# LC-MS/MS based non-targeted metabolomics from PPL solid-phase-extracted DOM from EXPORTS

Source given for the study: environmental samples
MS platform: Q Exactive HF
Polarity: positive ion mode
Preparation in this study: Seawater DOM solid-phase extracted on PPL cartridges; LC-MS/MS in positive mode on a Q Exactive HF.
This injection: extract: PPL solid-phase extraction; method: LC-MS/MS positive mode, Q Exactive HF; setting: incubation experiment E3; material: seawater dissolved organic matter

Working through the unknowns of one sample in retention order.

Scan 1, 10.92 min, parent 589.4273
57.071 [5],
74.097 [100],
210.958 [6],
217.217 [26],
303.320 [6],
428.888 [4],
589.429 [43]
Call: Tentative composition C30H62NaO9+. Another ion of the same compound would help confirm this. Much of the strong signal is not assigned to this ion.

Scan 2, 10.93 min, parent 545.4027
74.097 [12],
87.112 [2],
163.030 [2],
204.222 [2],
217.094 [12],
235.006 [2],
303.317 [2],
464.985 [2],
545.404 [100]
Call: The ion is C28H58NaO8+. Another ion of the same compound would help confirm this.

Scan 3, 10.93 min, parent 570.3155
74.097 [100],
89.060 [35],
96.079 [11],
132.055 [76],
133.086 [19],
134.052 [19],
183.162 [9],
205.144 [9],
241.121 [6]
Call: By mass alone: 133.086 C6H13O3+, 89.060 C4H9O2+, 74.097 C4H12N+. Often a marker: 133.086 (polyethylene glycol unit), 89.060 (polyethylene glycol unit); isomers are possible.

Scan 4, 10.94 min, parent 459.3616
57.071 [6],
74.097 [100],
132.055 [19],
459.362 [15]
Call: Formula candidates: C25H51N2O3S+ (score 0.14, explains 69%). By mass alone: 74.097 C4H12N+, 57.071 C4H9+.

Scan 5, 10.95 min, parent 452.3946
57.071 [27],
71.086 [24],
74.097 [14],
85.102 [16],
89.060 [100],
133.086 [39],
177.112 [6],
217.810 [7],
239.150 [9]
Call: [M+NH4]+ of C24H50O6; a weak lead is CCCCCCCCCCCCCCOCCOCCOCCOCCOCCO or something close to it. Class: Organooxygen compounds.
Ranked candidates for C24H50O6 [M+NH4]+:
0.54 CCCCCCCCCCCCCCOCCOCCOCCOCCOCCO
0.46 something else
Peak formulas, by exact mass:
57.071 = C4H9+
71.086 = C5H11+
85.102 = C6H13+
239.150 = C10H23O6+

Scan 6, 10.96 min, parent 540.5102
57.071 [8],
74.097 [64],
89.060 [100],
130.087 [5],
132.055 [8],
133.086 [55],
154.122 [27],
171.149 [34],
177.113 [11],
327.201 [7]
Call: By mass alone: 133.086 C6H13O3+, 89.060 C4H9O2+, 74.097 C4H12N+, 57.071 C4H9+. Often a marker: 133.086 (polyethylene glycol unit), 89.060 (polyethylene glycol unit); isomers are possible.

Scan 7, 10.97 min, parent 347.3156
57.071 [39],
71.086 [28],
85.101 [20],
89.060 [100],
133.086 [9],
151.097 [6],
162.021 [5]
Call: [M+H]+ of C20H42O4; probably 2-[2-(2-tetradecoxyethoxy)ethoxy]ethanol, CCCCCCCCCCCCCCOCCOCCOCCO or a near isomer. Class: Organooxygen compounds.
Ranked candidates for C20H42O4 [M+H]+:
0.71 2-[2-(2-tetradecoxyethoxy)ethoxy]ethanol, CCCCCCCCCCCCCCOCCOCCOCCO
0.29 something else
Peak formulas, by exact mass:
57.071 = C4H9+
71.086 = C5H11+
85.101 = C6H13+
151.097 = C6H15O4+

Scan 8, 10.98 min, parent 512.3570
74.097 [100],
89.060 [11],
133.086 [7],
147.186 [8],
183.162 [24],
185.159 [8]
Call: Formula candidates: C28H50NO7+ (score 0.18, explains 61%). By mass alone: 133.086 C6H13O3+, 89.060 C4H9O2+, 74.097 C4H12N+.

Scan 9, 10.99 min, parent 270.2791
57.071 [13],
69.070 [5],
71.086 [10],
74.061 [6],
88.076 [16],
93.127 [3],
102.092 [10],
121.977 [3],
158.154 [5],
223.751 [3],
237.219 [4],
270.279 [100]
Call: [M+H]+ of C17H35NO; a weak lead is Heptadecanamide, CCCCCCCCCCCCCCCCC(N)=O or something close to it. Class: Fatty Acyls.
Ranked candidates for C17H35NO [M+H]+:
0.56 Heptadecanamide, CCCCCCCCCCCCCCCCC(N)=O
0.44 something else
Peak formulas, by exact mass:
57.071 = C4H9+
69.070 = C5H9+
71.086 = C5H11+
74.061 = C3H8NO+
88.076 = C4H10NO+
102.092 = C5H12NO+
158.154 = C9H20NO+
270.279 = precursor

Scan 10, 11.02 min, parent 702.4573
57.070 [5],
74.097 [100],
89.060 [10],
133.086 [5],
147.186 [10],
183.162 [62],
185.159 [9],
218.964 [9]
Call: Tentative composition C40H64NO9+. Another ion of the same compound would help confirm this.
Peak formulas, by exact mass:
57.070 = C4H9+
74.097 = C4H12N+

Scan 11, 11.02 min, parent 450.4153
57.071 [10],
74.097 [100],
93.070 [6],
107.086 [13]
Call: By mass alone: 107.086 C8H11+, 93.070 C7H9+, 74.097 C4H12N+, 57.071 C4H9+.

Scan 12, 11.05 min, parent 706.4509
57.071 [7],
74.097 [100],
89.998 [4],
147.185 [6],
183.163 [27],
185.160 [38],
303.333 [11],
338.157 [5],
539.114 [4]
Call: By mass alone: 74.097 C4H12N+, 57.071 C4H9+.

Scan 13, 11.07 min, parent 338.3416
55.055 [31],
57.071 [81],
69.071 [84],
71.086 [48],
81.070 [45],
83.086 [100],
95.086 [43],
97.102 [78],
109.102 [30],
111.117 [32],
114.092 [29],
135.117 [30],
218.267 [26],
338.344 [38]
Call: C22H44NO+; most likely C22H43NO as [M+H]+. No structure assigned. Class: Fatty Acyls.
Peak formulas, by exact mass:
55.055 = C4H7+
57.071 = C4H9+
69.071 = C5H9+
71.086 = C5H11+
81.070 = C6H9+
83.086 = C6H11+
95.086 = C7H11+
97.102 = C7H13+
109.102 = C8H13+
111.117 = C8H15+
114.092 = C6H12NO+
135.117 = C10H15+
338.344 = precursor

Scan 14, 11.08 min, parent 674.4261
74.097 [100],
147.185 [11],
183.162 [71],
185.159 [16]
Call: Formula candidates: C38H60NO9+ (score 0.50, explains 60%). By mass alone: 74.097 C4H12N+.

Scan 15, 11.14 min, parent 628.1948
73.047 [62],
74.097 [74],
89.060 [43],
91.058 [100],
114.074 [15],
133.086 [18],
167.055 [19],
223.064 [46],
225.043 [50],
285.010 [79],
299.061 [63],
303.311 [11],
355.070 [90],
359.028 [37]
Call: Likely siloxane background ion.

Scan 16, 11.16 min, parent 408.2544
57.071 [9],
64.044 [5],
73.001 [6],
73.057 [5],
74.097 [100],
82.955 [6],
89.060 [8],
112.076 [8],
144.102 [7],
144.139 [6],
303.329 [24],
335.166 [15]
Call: Formula candidates: C26H34NO3+ (score 0.40, explains 59%). By mass alone: 144.139 C8H18NO+, 112.076 C6H10NO+, 89.060 C4H9O2+, 74.097 C4H12N+, 57.071 C4H9+.

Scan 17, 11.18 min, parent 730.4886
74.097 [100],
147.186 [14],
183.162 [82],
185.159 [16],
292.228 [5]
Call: Formula candidates: C42H68NO9+ (score 0.43, explains 60%). By mass alone: 74.097 C4H12N+.

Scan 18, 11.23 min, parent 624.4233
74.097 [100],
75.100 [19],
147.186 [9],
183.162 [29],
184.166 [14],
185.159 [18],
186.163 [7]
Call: Formula candidates: C31H63NO9P+ (score 0.15, explains 39%). By mass alone: 74.097 C4H12N+.

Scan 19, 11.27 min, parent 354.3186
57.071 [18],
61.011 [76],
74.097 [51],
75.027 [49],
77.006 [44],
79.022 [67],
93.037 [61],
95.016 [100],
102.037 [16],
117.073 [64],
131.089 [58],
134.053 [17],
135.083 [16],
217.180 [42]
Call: By mass alone: 74.097 C4H12N+, 57.071 C4H9+.

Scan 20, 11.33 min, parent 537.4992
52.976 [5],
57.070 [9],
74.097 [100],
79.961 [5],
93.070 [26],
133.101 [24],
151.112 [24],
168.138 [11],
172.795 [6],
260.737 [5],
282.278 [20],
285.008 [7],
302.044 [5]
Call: Formula candidates: C33H65N2O3+ (score 0.77, explains 56%). The first would be C33H64N2O3 as [M+H]+. Under C33H65N2O3+: fragment formulas: 151.112 C10H15O+, 133.101 C10H13+, 93.070 C7H9+, 74.097 C4H12N+, 57.070 C4H9+.

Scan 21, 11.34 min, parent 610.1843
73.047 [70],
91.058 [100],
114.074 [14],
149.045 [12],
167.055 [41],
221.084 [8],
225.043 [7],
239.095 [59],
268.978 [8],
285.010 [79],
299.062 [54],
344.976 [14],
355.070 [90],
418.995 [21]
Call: Likely siloxane background ion.

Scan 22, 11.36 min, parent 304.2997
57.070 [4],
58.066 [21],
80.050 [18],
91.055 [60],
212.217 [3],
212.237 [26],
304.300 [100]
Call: [M]+ of C21H38N; a weak lead is Benzododecinium, CCCCCCCCCCCC[N+](C)(C)Cc1ccccc1 or something close to it.
Ranked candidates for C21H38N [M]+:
0.69 Benzododecinium, CCCCCCCCCCCC[N+](C)(C)Cc1ccccc1
0.06 Cetylpyridinium, CCCCCCCCCCCCCCCC[n+]1ccccc1
0.25 something else
Peak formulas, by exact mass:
57.070 = C4H9+
58.066 = C3H8N+
80.050 = C5H6N+
91.055 = C7H7+
212.237 = C14H30N+ loss of C7H8
304.300 = precursor

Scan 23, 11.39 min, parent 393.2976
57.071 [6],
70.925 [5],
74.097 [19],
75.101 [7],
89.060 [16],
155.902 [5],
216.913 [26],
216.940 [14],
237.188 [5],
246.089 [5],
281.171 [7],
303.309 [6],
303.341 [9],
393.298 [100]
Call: The ion is C22H42NaO4+. Another ion of the same compound would help confirm this.

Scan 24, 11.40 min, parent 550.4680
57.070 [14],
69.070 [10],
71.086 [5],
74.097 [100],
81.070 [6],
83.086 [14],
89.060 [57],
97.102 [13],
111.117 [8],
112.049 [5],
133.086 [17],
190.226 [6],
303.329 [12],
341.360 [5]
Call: Tentative composition C30H64NO7+.
Peak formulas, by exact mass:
57.070 = C4H9+
69.070 = C5H9+
71.086 = C5H11+
81.070 = C6H9+
83.086 = C6H11+
97.102 = C7H13+
111.117 = C8H15+

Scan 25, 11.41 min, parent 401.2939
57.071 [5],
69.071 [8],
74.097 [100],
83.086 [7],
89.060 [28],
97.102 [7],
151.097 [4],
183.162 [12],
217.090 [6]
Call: By mass alone: 97.102 C7H13+, 89.060 C4H9O2+, 83.086 C6H11+, 74.097 C4H12N+, 69.071 C5H9+, 57.071 C4H9+. Often a marker: 89.060 (polyethylene glycol unit); isomers are possible.

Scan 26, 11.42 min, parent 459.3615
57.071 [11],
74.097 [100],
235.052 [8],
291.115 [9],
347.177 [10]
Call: Formula candidates: C25H51N2O3S+ (score 0.11, explains 60%). By mass alone: 74.097 C4H12N+, 57.071 C4H9+.

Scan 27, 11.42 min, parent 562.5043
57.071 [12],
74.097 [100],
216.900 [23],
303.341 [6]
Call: Formula candidates: C32H68NO6+ (score 0.49, explains 39%). By mass alone: 74.097 C4H12N+.

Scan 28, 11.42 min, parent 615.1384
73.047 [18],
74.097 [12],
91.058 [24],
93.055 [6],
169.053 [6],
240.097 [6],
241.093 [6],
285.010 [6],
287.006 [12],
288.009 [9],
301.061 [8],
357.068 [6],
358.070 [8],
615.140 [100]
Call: By mass alone: 93.055 C3H9O3+, 74.097 C4H12N+.

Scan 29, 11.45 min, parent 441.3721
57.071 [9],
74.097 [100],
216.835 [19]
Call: By mass alone: 74.097 C4H12N+, 57.071 C4H9+.
